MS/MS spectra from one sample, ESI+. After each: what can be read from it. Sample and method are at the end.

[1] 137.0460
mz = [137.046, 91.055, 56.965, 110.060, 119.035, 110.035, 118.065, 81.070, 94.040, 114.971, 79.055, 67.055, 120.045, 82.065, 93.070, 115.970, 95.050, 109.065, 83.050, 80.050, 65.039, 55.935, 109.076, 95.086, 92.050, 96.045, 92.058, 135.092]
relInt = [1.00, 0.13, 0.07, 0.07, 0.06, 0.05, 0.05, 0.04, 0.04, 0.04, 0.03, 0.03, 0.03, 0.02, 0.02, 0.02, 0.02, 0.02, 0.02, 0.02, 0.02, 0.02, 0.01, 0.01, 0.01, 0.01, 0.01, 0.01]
Ion C5H5N4O+, likely [M+H]+ of C5H4N4O; structure open. Retention 1.6 min.

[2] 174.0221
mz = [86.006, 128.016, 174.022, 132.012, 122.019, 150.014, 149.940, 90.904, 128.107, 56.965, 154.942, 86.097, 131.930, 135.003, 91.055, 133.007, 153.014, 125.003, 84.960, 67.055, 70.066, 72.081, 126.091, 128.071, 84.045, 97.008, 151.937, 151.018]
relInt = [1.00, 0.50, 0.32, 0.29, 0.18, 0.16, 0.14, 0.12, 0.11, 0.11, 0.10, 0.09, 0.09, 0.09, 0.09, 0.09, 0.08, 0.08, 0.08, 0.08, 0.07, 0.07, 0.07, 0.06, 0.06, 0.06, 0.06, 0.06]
Tentative composition C6H8NO3S+. Confidence 0.53. Retention 1.6 min.
Structure candidates for C6H7NO3S [M+H]+, most likely first: 10% CC(=O)C1=NC(C(=O)O)CS1 (in silico) | 5% 7-oxo-4-thia-1-azabicyclo[3.2.0]heptane-2-carboxylic acid, O=C(O)C1CSC2CC(=O)N21 | 85% not listed
Assigned peaks: m/z 174.022 C6H8NO3S+ (precursor) | m/z 132.012 C4H6NO2S+ (loss of C2H2O) | m/z 128.016 C5H6NOS+ (loss of CH2O2) | m/z 86.006 C3H4NS+ (loss of C3H4O3) | m/z 84.045 C4H6NO+ (loss of C2H2O2S) | m/z 70.066 C4H8N+ | m/z 67.055 C5H7+

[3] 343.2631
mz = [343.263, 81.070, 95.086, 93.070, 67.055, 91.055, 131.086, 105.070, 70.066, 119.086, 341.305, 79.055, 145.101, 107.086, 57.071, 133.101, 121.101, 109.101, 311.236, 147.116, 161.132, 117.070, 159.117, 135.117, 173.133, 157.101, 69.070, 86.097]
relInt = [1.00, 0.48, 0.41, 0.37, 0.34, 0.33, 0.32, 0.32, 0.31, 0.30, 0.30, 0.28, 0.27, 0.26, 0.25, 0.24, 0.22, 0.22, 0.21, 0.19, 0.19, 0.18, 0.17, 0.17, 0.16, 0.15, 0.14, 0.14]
Small ions: 173.133 C13H17+, 161.132 C12H17+, 159.117 C12H15+, 157.101 C12H13+, 145.101 C11H13+, 135.117 C10H15+, 133.101 C10H13+, 131.086 C10H11+, 121.101 C9H13+, 119.086 C9H11+, 117.070 C9H9+, 109.101 C8H13+, 107.086 C8H11+, 105.070 C8H9+, 95.086 C7H11+, 93.070 C7H9+, 91.055 C7H7+, 86.097 C5H12N+, 81.070 C6H9+, 79.055 C6H7+, 70.066 C4H8N+, 69.070 C5H9+, 67.055 C5H7+, 57.071 C4H9+. Retention 1.6 min.

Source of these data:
Organism: Mus musculus
Instrument: Q Exactive Plus
This injection: treatment: infected, benznidazole; strain: C3H/HeJ; method: C8 column, positive mode, Q Exactive Plus; health: acute Chagas disease; time: 17 days after infection; material: oesophagus
Title: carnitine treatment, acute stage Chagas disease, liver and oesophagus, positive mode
Keywords: Chagas disease, treatment, carnitine, benznidazole, liver, oesophagus
